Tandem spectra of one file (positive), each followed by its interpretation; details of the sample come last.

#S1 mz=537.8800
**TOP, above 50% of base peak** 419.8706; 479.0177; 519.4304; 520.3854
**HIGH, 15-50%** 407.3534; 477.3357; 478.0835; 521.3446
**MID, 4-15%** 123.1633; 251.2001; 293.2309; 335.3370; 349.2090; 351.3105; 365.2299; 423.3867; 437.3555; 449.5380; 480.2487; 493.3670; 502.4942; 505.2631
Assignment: Likely inorganic or metal-containing ion. This scan alone may not settle the call. (p = 0.78). Retention time: 10.0 min.

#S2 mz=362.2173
**TOP, above 50% of base peak** 345.1911 [C17H29O7+ (loss of NH3)]
**HIGH, 15-50%** 99.0383; 157.0653 [C11H9O+]; 344.3262
**MID, 4-15%** 97.0327; 101.1098; 111.0758; 113.0263; 123.1042; 141.1410; 151.0935; 181.1381; 215.1996; 232.1639; 243.2205; 299.3388; 302.1983; 305.2310; 317.2883; 327.2759; 334.2997; 343.3659
Assignment: Likely formula C17H28O7 ([M+NH4]+, ion C17H32NO7+). This scan alone may not settle the call. (p = 0.75). Retention time: 10.1 min.

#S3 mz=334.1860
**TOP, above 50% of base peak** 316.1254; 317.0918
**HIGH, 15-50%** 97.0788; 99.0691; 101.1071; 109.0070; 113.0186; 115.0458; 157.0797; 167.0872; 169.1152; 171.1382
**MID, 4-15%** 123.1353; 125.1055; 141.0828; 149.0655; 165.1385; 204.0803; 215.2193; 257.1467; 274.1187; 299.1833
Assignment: Fragments with one fitting formula: 171.1382 C10H19O2+, 165.1385 C10H17N2+, 101.1071 C5H13N2+. No confident formula. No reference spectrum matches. Retention time: 10.1 min.

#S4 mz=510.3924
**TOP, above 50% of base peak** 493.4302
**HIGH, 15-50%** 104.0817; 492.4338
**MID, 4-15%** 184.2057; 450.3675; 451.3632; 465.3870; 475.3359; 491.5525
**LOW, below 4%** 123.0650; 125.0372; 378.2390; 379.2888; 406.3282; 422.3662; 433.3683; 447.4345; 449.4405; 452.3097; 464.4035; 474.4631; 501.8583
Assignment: Tentative composition C26H57NO6P+. This scan alone may not settle the call. Retention time: 10.2 min.

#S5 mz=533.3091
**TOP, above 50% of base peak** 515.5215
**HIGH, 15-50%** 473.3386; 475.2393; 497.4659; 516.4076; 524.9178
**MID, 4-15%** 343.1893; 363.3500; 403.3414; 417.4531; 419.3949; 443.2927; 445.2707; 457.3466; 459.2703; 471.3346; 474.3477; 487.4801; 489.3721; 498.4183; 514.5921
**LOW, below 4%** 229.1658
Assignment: Tentative composition C28H46NaO8+. This scan alone may not settle the call. Retention time: 10.2 min.

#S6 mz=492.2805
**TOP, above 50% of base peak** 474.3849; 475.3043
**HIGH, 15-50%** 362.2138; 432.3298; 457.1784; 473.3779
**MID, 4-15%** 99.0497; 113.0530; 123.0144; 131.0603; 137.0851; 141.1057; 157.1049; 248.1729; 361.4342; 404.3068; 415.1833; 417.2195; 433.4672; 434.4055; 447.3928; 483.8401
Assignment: Fragments with one fitting formula: 131.0603 C8H7N2+. No confident formula. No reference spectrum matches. Retention time: 10.2 min.

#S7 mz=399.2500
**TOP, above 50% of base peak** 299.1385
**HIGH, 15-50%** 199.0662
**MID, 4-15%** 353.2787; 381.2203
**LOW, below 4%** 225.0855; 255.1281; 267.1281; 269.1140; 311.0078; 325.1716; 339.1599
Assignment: The ion is C18H40O7P+. This scan alone may not settle the call. Much of the strong signal is not assigned to this ion. Retention time: 10.4 min.

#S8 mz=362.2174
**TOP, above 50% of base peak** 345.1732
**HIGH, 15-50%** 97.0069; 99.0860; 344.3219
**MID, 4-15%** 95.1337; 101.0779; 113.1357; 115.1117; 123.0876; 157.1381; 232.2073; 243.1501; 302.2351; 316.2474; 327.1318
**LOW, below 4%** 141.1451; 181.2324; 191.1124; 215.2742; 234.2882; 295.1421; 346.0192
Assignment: The ion is C17H32NO7+. This scan alone may not settle the call. Retention time: 10.4 min.

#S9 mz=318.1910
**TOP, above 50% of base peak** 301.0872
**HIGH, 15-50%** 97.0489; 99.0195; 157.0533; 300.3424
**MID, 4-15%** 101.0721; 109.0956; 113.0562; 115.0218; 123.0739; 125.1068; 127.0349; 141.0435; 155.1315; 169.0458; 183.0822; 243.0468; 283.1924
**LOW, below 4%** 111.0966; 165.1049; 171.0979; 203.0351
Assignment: The ion is C15H28NO6+. This scan alone may not settle the call. Much of the strong signal is not assigned to this ion. Retention time: 10.5 min.

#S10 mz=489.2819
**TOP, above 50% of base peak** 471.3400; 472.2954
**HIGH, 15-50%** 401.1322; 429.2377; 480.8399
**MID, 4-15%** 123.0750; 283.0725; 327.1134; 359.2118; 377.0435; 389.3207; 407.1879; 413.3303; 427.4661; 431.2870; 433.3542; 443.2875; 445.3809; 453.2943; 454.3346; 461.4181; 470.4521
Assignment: Tentative composition C26H42NaO7+. This scan alone may not settle the call. Retention time: 10.6 min.

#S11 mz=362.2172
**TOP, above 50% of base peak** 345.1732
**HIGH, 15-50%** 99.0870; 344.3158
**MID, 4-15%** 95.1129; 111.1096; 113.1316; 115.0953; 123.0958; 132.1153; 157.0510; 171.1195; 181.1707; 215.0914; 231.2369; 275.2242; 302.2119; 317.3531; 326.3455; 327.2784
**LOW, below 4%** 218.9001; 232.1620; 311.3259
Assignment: The ion is C17H32NO7+. This scan alone may not settle the call. Retention time: 10.8 min.

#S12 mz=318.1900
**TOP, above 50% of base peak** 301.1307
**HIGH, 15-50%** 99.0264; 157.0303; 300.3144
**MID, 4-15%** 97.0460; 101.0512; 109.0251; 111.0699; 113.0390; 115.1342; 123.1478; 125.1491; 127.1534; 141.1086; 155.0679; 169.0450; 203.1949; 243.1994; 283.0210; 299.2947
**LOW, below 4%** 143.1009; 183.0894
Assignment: The ion is C15H28NO6+. This scan alone may not settle the call. Much of the strong signal is not assigned to this ion. Retention time: 10.9 min.

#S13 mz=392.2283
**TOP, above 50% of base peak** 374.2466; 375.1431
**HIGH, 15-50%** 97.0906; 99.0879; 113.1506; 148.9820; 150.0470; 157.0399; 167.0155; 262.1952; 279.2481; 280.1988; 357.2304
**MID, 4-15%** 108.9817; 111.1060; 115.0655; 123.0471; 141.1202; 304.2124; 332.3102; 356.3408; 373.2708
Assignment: No confident formula. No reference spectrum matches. Retention time: 10.9 min.

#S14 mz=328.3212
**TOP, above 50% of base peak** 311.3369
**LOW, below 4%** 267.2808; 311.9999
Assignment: The ion is C20H42NO2+. Much of the strong signal is not assigned to this ion. Retention time: 11.0 min.

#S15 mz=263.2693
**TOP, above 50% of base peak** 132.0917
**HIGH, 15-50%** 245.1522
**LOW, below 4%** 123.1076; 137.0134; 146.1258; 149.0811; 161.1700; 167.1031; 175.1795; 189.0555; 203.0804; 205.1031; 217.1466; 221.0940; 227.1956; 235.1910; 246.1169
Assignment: Tentative composition C14H35N2O2+. This scan alone may not settle the call. Much of the strong signal is not assigned to this ion. Retention time: 11.1 min.

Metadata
Species: Homo sapiens
Mass spectrometer: LTQ Velos ETD
This injection: method: LC-MS/MS lipidomics positive mode; clinical group: undiagnosed disease network participant (proband or relative); material: blood plasma
Title: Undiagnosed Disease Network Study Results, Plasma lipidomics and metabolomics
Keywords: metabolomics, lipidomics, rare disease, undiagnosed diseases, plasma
